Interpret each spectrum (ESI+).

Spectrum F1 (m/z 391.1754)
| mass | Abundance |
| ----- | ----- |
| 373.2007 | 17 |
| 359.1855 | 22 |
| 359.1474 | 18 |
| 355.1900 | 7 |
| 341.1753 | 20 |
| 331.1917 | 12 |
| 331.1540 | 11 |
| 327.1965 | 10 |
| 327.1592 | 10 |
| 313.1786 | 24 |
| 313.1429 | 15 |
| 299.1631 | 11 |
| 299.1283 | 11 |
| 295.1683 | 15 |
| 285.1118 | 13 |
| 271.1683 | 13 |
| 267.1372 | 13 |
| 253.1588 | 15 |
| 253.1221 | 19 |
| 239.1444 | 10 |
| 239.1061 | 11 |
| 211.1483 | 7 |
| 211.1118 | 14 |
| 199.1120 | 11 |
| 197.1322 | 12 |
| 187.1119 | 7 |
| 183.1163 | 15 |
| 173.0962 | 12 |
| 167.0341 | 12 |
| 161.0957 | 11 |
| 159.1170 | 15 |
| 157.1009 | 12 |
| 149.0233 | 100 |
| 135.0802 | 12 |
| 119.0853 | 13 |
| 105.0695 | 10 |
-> Formula candidates: C21H27O7+ (95% of fragment height). Top candidate: [M+H]+ of C21H26O7. If C21H27O7+: fragment formulas: 359.1474 C20H23O6+, 331.1540 C19H23O5+, 327.1592 C20H23O4+, 313.1786 C20H25O3+, 313.1429 C19H21O4+, 299.1631 C19H23O3+, 299.1283 C18H19O4+, 295.1683 C20H23O2+, 285.1118 C17H17O4+, 271.1683 C18H23O2+, 267.1372 C18H19O2+, 253.1588 C18H21O+, 253.1221 C17H17O2+, 239.1061 C16H15O2+, 211.1483 C16H19+, 211.1118 C15H15O+, 199.1120 C14H15O+, 197.1322 C15H17+, 187.1119 C13H15O+, 183.1163 C14H15+, 173.0962 C12H13O+, 167.0341 C8H7O4+, 161.0957 C11H13O+, 159.1170 C12H15+, 157.1009 C12H13+, 149.0233 C8H5O3+, 135.0802 C9H11O+, 119.0853 C9H11+, 105.0695 C8H9+. Losses from the precursor: C2H4O2 to 331.1540, CH2O2 + H2O to 327.1592, C6H12O6 to 211.1118. Elutes at 9.2 min.

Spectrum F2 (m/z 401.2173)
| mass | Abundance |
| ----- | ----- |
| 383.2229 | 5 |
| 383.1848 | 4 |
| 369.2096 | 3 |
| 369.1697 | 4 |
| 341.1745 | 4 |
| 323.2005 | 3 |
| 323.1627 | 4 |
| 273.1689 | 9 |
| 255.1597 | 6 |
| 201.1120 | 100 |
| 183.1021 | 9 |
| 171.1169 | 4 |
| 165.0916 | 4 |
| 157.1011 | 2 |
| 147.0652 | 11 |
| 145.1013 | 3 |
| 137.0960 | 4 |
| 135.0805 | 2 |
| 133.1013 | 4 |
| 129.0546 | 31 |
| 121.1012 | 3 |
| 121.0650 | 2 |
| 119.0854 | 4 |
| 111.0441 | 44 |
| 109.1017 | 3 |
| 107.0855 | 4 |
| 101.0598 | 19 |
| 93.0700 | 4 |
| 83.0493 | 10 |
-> Possibly a dimer of the ion at 201.1120. Formula candidates: C20H33O8+ (87% of fragment height). Top candidate: [M+H]+ of C20H32O8. If C20H33O8+: main product ions: 273.1689 C14H25O5+, 255.1597 C14H23O4+, 201.1120 C10H17O4+, 183.1021 C10H15O3+, 165.0916 C10H13O2+, 147.0652 C6H11O4+, 137.0960 C9H13O+, 133.1013 C10H13+, 129.0546 C6H9O3+, 119.0854 C9H11+, 111.0441 C6H7O2+, 101.0598 C5H9O2+, 83.0493 C5H7O+. Elutes at 9.7 min.

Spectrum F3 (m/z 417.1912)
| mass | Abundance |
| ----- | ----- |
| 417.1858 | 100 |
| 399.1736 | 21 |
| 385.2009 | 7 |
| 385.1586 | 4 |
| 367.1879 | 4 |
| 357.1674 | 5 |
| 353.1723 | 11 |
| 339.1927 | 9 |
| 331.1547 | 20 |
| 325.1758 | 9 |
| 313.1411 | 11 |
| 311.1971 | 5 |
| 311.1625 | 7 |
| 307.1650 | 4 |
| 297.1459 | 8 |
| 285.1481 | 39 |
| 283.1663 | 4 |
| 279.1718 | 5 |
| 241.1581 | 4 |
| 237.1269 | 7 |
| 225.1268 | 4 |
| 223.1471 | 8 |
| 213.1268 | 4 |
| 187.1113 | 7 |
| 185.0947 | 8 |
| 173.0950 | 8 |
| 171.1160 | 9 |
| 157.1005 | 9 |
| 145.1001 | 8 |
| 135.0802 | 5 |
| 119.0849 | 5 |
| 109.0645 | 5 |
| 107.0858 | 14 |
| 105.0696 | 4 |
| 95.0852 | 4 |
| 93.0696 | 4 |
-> Losses from the precursor: C5H8O4 to 285.1481, C6H12O6 to 237.1269. Small ions: 171.1160 C13H15+, 157.1005 C12H13+, 119.0849 C9H11+, 107.0858 C8H11+, 105.0696 C8H9+, 95.0852 C7H11+, 93.0696 C7H9+. Elutes at 9.4 min.

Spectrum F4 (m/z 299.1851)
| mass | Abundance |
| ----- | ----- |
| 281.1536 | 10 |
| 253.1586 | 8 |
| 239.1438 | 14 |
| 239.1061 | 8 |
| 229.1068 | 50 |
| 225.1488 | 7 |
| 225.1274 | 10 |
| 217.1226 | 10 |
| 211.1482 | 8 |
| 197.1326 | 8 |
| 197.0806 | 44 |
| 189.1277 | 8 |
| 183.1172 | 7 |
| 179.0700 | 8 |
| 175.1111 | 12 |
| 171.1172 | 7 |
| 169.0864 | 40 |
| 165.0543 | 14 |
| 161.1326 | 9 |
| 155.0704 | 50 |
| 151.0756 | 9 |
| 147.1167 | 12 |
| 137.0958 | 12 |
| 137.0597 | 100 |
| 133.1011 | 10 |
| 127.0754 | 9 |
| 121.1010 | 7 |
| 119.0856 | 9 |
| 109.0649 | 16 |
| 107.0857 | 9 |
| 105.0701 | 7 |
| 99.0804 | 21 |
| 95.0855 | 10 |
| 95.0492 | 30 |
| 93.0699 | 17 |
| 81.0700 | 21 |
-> Ion formula probably C16H27O5+. Confidence 0.83. Elutes at 9.8 min.
Annotated peaks: 81.0700 C6H9+; 93.0699 C7H9+; 95.0492 C6H7O+; 95.0855 C7H11+; 99.0804 C6H11O+; 105.0701 C8H9+ (C8H18O5 lost); 107.0857 C8H11+ (C8H16O5 lost); 109.0649 C7H9O+ (C9H18O4 lost); 119.0856 C9H11+ (C7H16O5 lost); 121.1010 C9H13+ (C7H14O5 lost); 127.0754 C7H11O2+ (C9H16O3 lost); 133.1011 C10H13+ (C6H14O5 lost); 137.0597 C8H9O2+ (C8H18O3 lost); 137.0958 C9H13O+ (C7H14O4 lost); 147.1167 C11H15+ (C5H12O5 lost); 151.0756 C9H11O2+ (C7H16O3 lost); 155.0704 C8H11O3+ (C8H16O2 lost); 161.1326 C12H17+ (C4H10O5 lost); 169.0864 C9H13O3+ (C7H14O2 lost); 171.1172 C13H15+ (C3H12O5 lost); 183.1172 C14H15+ (C2H12O5 lost); 189.1277 C13H17O+ (C3H10O4 lost); 197.0806 C10H13O4+ (C6H14O lost); 197.1326 C15H17+ (CH10O5 lost); 217.1226 C14H17O2+ (C2H10O3 lost); 225.1488 C13H21O3+ (C3H6O2 lost); 229.1068 C11H17O5+ (C5H10 lost)
Ranked candidates for C16H26O5 [M+H]+: CCCCCCC(O)C1CC(O)C2=C(O1)C(O)CCC2=O (0.13); CCOC(=O)C(=CC1C(C(=O)OC(C)(C)C)C1(C)C)OC (0.08); not listed (0.79)

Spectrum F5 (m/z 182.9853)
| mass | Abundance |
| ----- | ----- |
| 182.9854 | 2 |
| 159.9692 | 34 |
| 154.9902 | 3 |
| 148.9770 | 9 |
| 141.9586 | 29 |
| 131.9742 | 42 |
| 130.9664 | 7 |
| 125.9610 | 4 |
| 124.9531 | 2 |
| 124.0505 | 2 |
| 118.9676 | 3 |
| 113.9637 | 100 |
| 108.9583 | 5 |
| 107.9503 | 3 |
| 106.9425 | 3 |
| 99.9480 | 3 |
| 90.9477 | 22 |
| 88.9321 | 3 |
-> Reads as inorganic or metal-containing ion. Confidence 0.80. Elutes at 9.8 min.

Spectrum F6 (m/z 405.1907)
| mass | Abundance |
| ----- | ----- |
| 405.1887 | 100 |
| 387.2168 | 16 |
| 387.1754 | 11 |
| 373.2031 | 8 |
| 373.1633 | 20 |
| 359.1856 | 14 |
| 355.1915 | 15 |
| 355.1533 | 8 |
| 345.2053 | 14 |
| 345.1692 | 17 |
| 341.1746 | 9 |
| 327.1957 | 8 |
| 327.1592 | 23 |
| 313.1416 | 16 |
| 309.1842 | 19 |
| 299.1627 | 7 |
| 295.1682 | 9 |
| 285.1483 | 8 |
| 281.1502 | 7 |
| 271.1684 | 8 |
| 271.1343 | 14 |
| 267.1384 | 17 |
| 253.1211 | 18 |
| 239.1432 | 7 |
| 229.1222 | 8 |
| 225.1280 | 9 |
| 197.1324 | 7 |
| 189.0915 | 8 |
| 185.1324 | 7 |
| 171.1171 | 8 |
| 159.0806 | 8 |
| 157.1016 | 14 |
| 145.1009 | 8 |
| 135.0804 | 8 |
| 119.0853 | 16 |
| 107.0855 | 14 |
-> Likely formula C22H28O7 ([M+H]+, ion C22H29O7+). Confidence 0.83. Elutes at 9.2 min.
Annotated peaks: 107.0855 C8H11+; 119.0853 C9H11+; 135.0804 C9H11O+; 145.1009 C11H13+; 157.1016 C12H13+; 159.0806 C11H11O+; 171.1171 C13H15+; 185.1324 C14H17+; 189.0915 C12H13O2+; 197.1324 C15H17+; 225.1280 C16H17O+ (C6H12O6 lost); 229.1222 C15H17O2+ (C7H12O5 lost); 239.1432 C17H19O+ (C5H10O6 lost); 253.1211 C17H17O2+ (C5H12O5 lost); 267.1384 C18H19O2+ (C4H10O5 lost); 271.1684 C18H23O2+ (C4H6O5 lost); 285.1483 C18H21O3+ (C4H8O4 lost); 295.1682 C20H23O2+ (C2H6O5 lost); 309.1842 C21H25O2+ (CH4O5 lost); 327.1592 C20H23O4+ (C2H6O3 lost); 327.1957 C21H27O3+ (CH2O4 lost); 341.1746 C21H25O4+ (CH2O2 + H2O lost); 345.1692 C20H25O5+ (C2H4O2 lost); 355.1533 C21H23O5+ (CH6O2 lost); 359.1856 C21H27O5+ (CH2O2 lost); 373.1633 C21H25O6+ (CH4O lost); 405.1887 C22H29O7+ precursor
Ranked candidates for C22H28O7 [M+H]+: COC(=O)C1CC(OC)C(=O)C2C1(C)CCC1C(=O)OC(c3ccoc3)CC12C (0.19); COC(=O)C1C2C3(C=CC(OC)C2(C)C(=O)O3)C2CCC3(OC)CC12CC31CO1 (0.06); not listed (0.75)

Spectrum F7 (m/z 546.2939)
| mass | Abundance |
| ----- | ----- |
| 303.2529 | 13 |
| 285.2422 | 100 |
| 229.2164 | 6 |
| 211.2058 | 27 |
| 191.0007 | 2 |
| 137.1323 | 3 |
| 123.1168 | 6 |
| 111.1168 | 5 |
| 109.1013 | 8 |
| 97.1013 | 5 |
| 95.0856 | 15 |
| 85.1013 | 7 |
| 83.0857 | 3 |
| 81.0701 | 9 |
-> A weak lead: SQMG 14:0, C23H44O11S, [M+NH4]+. Confidence 0.67. Elutes at 9.7 min.
Annotated peaks: 81.0701 C6H9+; 85.1013 C6H13+; 95.0856 C7H11+; 97.1013 C7H13+; 109.1013 C8H13+; 111.1168 C8H15+; 123.1168 C9H15+; 211.2058 C14H27O+; 229.2164 C14H29O2+; 285.2422 C17H33O3+; 303.2529 C17H35O4+

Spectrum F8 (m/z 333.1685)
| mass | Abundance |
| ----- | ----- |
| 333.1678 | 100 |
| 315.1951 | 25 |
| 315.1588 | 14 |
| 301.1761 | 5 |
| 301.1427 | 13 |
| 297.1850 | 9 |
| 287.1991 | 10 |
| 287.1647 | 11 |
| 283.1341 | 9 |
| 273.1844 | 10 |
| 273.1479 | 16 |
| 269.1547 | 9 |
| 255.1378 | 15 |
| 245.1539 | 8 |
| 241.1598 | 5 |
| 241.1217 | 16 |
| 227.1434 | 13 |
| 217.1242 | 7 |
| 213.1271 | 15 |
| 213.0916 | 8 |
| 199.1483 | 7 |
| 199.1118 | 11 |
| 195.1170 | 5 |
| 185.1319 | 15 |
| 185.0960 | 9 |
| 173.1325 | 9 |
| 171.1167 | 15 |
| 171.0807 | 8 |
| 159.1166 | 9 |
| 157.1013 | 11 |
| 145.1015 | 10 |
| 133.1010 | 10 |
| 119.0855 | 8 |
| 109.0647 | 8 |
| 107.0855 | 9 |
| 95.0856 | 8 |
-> The ion is C19H25O5+. Confidence 1.00. Elutes at 9.3 min.
Annotated peaks: 95.0856 C7H11+; 107.0855 C8H11+; 109.0647 C7H9O+; 119.0855 C9H11+; 133.1010 C10H13+; 145.1015 C11H13+ (C8H12O5 lost); 157.1013 C12H13+ (C7H12O5 lost); 159.1166 C12H15+ (C7H10O5 lost); 171.0807 C12H11O+ (C7H14O4 lost); 171.1167 C13H15+ (C6H10O5 lost); 173.1325 C13H17+ (C6H8O5 lost); 185.0960 C13H13O+ (C6H12O4 lost); 185.1319 C14H17+ (C5H8O5 lost); 195.1170 C15H15+ (C4H10O5 lost); 199.1118 C14H15O+ (C5H10O4 lost); 199.1483 C15H19+ (C4H6O5 lost); 213.0916 C14H13O2+ (C5H12O3 lost); 213.1271 C15H17O+ (C4H8O4 lost); 227.1434 C16H19O+ (C3H6O4 lost); 241.1217 C16H17O2+ (C3H8O3 lost); 241.1598 C17H21O+ (C2H4O4 lost); 245.1539 C16H21O2+ (C3H4O3 lost); 255.1378 C17H19O2+ (C2H6O3 lost); 269.1547 C18H21O2+ (CH2O2 + H2O lost); 273.1479 C17H21O3+ (C2H4O2 lost); 283.1341 C18H19O3+ (CH6O2 lost); 287.1647 C18H23O3+ (CH2O2 lost); 301.1427 C18H21O4+ (CH4O lost); 315.1588 C19H23O4+ (H2O lost); 333.1678 C19H25O5+ precursor

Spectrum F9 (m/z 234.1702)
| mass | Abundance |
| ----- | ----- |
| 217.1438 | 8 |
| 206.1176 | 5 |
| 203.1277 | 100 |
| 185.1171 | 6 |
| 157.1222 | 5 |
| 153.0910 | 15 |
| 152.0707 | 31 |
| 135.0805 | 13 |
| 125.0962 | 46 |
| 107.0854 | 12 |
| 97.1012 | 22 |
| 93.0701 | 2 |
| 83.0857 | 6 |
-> [M+NH4]+ of C11H20O4; best candidate, uncertain: Dimethyl azelate, COC(=O)CCCCCCCC(=O)OC. Class: Fatty Acyls. Confidence 0.51. Elutes at 9.3 min.
Annotated peaks: 83.0857 C6H11+ (C5H13NO4 lost); 97.1012 C7H13+ (C4H11NO4 lost); 107.0854 C8H11+ (C3H13NO4 lost); 125.0962 C8H13O+ (C3H11NO3 lost); 135.0805 C9H11O+ (C2H13NO3 lost); 153.0910 C9H13O2+ (C2H11NO2 lost); 157.1222 C9H17O2+ (C2H7NO2 lost); 185.1171 C10H17O3+ (CH7NO lost); 203.1277 C10H19O4+ (CH5N lost); 217.1438 C11H21O4+ (NH3 lost)
Ranked candidates for C11H20O4 [M+NH4]+: Dimethyl azelate, COC(=O)CCCCCCCC(=O)OC (0.51); 10-Methoxy-10-oxodecanoic acid, COC(=O)CCCCCCCCC(=O)O (0.06); not listed (0.43)

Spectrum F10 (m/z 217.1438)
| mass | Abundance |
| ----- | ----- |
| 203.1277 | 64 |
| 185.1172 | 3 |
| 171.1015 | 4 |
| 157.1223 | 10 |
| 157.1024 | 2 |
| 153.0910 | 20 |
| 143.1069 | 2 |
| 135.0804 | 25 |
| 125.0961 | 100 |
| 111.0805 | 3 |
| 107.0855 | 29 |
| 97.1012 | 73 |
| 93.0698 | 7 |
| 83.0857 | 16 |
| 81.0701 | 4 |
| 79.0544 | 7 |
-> [M+H]+ of C11H20O4, probably Dimethyl azelate, COC(=O)CCCCCCCC(=O)OC. Class: Fatty Acyls. Confidence 0.71. Elutes at 9.3 min.
Annotated peaks: 79.0544 C6H7+ (C5H14O4 lost); 81.0701 C6H9+ (C5H12O4 lost); 83.0857 C6H11+ (C5H10O4 lost); 93.0698 C7H9+ (C4H12O4 lost); 97.1012 C7H13+ (C4H8O4 lost); 107.0855 C8H11+ (C3H10O4 lost); 125.0961 C8H13O+ (C3H8O3 lost); 135.0804 C9H11O+ (C2H10O3 lost); 153.0910 C9H13O2+ (C2H8O2 lost); 157.1223 C9H17O2+ (C2H4O2 lost); 203.1277 C10H19O4+ (CH2 lost)
Ranked candidates for C11H20O4 [M+H]+: Dimethyl azelate, COC(=O)CCCCCCCC(=O)OC (0.71); 10-Methoxy-10-oxodecanoic acid, COC(=O)CCCCCCCCC(=O)O (0.04); not listed (0.25)

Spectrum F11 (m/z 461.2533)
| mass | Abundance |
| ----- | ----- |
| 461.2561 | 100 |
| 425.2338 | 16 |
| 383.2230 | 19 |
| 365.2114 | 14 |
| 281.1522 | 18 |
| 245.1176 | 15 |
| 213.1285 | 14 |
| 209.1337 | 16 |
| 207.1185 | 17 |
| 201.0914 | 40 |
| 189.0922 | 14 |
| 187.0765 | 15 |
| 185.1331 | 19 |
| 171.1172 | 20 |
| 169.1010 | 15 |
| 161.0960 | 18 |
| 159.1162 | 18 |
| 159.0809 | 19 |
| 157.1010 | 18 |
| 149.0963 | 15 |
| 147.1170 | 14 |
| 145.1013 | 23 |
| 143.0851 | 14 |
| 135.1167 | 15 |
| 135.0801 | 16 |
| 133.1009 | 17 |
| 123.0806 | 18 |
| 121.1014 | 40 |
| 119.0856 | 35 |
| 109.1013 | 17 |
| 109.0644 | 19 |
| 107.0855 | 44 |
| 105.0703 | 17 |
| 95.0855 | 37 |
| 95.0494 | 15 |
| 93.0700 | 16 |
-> Ion formula probably C26H37O7+. Confidence 0.57. Elutes at 9.8 min.
Annotated peaks: 93.0700 C7H9+; 95.0494 C6H7O+; 95.0855 C7H11+; 105.0703 C8H9+; 107.0855 C8H11+; 109.0644 C7H9O+; 109.1013 C8H13+; 119.0856 C9H11+; 121.1014 C9H13+; 123.0806 C8H11O+; 133.1009 C10H13+; 135.0801 C9H11O+; 135.1167 C10H15+; 143.0851 C11H11+; 145.1013 C11H13+; 147.1170 C11H15+; 149.0963 C10H13O+; 157.1010 C12H13+; 159.0809 C11H11O+; 159.1162 C12H15+; 161.0960 C11H13O+; 169.1010 C13H13+; 171.1172 C13H15+; 185.1331 C14H17+; 201.0914 C13H13O2+; 245.1176 C15H17O3+; 365.2114 C24H29O3+ (C2H8O4 lost); 383.2230 C24H31O4+ (C2H6O3 lost); 425.2338 C26H33O5+ (2 H2O lost); 461.2561 C26H37O7+ precursor

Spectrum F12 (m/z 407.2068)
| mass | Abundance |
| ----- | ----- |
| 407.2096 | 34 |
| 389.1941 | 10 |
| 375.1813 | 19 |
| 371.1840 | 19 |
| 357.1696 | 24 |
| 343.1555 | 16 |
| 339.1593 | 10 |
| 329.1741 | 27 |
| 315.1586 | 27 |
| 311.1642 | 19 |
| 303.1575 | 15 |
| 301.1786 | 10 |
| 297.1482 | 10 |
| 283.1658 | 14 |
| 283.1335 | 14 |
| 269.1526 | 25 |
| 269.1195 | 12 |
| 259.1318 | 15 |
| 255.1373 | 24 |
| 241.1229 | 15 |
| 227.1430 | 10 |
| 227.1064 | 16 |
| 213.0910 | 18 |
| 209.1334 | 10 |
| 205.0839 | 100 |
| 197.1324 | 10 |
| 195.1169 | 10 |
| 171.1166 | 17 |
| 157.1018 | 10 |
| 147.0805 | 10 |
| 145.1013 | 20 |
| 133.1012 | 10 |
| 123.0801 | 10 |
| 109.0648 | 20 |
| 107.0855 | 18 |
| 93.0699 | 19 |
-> Likely formula C22H30O7 ([M+H]+, ion C22H31O7+). Confidence 0.77. Elutes at 9.3 min.
Annotated peaks: 93.0699 C7H9+; 107.0855 C8H11+; 109.0648 C7H9O+; 123.0801 C8H11O+; 133.1012 C10H13+; 145.1013 C11H13+; 147.0805 C10H11O+; 157.1018 C12H13+; 171.1166 C13H15+; 195.1169 C15H15+; 197.1324 C15H17+; 209.1334 C16H17+ (C6H14O7 lost); 213.0910 C14H13O2+ (C8H18O5 lost); 227.1064 C15H15O2+ (C7H16O5 lost); 227.1430 C16H19O+ (C6H12O6 lost); 241.1229 C16H17O2+ (C6H14O5 lost); 255.1373 C17H19O2+ (C5H12O5 lost); 259.1318 C16H19O3+ (C6H12O4 lost); 269.1526 C18H21O2+ (C4H10O5 lost); 297.1482 C19H21O3+ (C3H10O4 lost); 301.1786 C19H25O3+ (C3H6O4 lost); 311.1642 C20H23O3+ (C2H8O4 lost); 315.1586 C19H23O4+ (C3H8O3 lost); 329.1741 C20H25O4+ (C2H6O3 lost); 339.1593 C21H23O4+ (CH8O3 lost); 343.1555 C20H23O5+ (C2H8O2 lost); 357.1696 C21H25O5+ (CH6O2 lost); 371.1840 C22H27O5+ (2 H2O lost); 375.1813 C21H27O6+ (CH4O lost); 389.1941 C22H29O6+ (H2O lost); 407.2096 C22H31O7+ precursor

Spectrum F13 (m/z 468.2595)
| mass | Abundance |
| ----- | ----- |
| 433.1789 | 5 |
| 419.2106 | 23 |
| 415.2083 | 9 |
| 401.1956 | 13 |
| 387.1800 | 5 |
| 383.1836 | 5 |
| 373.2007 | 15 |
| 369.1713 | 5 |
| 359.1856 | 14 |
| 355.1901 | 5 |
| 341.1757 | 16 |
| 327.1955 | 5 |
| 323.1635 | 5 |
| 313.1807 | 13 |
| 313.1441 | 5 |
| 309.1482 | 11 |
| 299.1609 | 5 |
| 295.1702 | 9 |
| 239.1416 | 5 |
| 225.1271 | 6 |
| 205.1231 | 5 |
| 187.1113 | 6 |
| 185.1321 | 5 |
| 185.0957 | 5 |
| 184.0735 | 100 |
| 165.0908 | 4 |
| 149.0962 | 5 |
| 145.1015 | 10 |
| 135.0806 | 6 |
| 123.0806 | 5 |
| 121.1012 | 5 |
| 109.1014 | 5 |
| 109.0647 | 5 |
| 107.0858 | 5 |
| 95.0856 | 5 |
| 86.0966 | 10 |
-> Small ions: 149.0962 C10H13O+, 145.1015 C11H13+, 135.0806 C9H11O+, 121.1012 C9H13+, 109.1014 C8H13+, 95.0856 C7H11+, 86.0966 C5H12N+. Elutes at 9.6 min.

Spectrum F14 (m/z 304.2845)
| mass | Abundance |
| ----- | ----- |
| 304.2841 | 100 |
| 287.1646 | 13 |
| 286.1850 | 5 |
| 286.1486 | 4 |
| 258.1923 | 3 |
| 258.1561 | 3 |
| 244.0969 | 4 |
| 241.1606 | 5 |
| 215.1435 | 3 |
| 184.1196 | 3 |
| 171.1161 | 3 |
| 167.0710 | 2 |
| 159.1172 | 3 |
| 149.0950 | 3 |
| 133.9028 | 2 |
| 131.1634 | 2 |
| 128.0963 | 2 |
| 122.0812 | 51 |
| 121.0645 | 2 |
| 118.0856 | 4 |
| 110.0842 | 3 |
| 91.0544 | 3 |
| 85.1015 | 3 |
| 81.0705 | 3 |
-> Likely formula C17H37NO3 ([M+H]+, ion C17H38NO3+). This scan alone may not settle the call. Confidence 0.75. Elutes at 9.3 min.
Annotated peaks: 81.0705 C6H9+; 85.1015 C6H13+; 91.0544 C7H7+; 118.0856 C5H12NO2+ (C12H26O lost); 122.0812 C4H12NO3+ (C13H26 lost); 304.2841 C17H38NO3+ precursor
Ranked candidates for C17H37NO3 [M+H]+: N,N-bis(2-hydroxyethyl)tridecan-1-amine oxide, CCCCCCCCCCCCC[N+]([O-])(CCO)CCO (0.37); not listed (0.63)

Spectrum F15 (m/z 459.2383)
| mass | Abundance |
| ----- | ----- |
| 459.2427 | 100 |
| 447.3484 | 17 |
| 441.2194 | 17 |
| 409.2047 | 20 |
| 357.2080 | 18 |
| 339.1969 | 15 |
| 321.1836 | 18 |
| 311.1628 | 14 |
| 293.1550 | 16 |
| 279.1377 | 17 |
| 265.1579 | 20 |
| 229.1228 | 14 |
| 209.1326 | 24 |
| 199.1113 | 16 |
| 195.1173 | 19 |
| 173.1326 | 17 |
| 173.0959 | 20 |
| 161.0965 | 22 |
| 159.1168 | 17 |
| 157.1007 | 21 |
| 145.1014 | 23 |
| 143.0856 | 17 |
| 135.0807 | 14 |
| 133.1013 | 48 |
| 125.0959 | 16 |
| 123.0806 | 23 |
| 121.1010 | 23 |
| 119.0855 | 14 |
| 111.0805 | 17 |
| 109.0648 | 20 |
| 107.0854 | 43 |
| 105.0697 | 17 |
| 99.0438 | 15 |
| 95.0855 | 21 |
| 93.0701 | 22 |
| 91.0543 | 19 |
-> Ion formula probably C26H35O7+. Confidence 0.83. Elutes at 9.5 min.
Annotated peaks: 91.0543 C7H7+; 93.0701 C7H9+; 95.0855 C7H11+; 99.0438 C5H7O2+; 105.0697 C8H9+; 107.0854 C8H11+; 109.0648 C7H9O+; 111.0805 C7H11O+; 119.0855 C9H11+; 121.1010 C9H13+; 123.0806 C8H11O+; 125.0959 C8H13O+; 133.1013 C10H13+; 135.0807 C9H11O+; 143.0856 C11H11+; 145.1014 C11H13+; 157.1007 C12H13+; 159.1168 C12H15+; 161.0965 C11H13O+; 173.0959 C12H13O+; 173.1326 C13H17+; 195.1173 C15H15+; 199.1113 C14H15O+; 209.1326 C16H17+; 229.1228 C15H17O2+; 265.1579 C19H21O+ (C7H14O6 lost); 279.1377 C19H19O2+ (C7H16O5 lost); 293.1550 C20H21O2+ (C6H14O5 lost); 311.1628 C20H23O3+ (C6H12O4 lost); 321.1836 C22H25O2+ (C4H10O5 lost); 339.1969 C22H27O3+ (C4H8O4 lost); 459.2427 C26H35O7+ precursor

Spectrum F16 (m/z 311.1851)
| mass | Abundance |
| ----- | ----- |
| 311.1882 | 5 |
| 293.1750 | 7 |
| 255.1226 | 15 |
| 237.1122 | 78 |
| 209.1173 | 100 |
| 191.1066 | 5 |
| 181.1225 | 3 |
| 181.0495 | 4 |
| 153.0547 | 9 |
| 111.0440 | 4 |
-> Likely formula C17H26O5 ([M+H]+, ion C17H27O5+). Confidence 0.83. Elutes at 9.2 min.
Annotated peaks: 111.0440 C6H7O2+; 153.0547 C8H9O3+ (C9H18O2 lost); 181.0495 C9H9O4+ (C8H18O lost); 191.1066 C12H15O2+ (C5H12O3 lost); 209.1173 C12H17O3+ (C5H10O2 lost); 237.1122 C13H17O4+ (C4H10O lost); 255.1226 C13H19O5+ (C4H8 lost); 293.1750 C17H25O4+ (H2O lost); 311.1882 C17H27O5+ precursor

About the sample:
Source given for the study: environmental samples
Instrument: Q Exactive
Method: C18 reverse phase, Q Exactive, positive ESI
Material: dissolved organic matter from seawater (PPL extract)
Extract: solid phase extraction (PPL), methanol
Data set: Lab ETNP 2017 and 2018
Keywords: DOM, marine metabolomes
MassIVE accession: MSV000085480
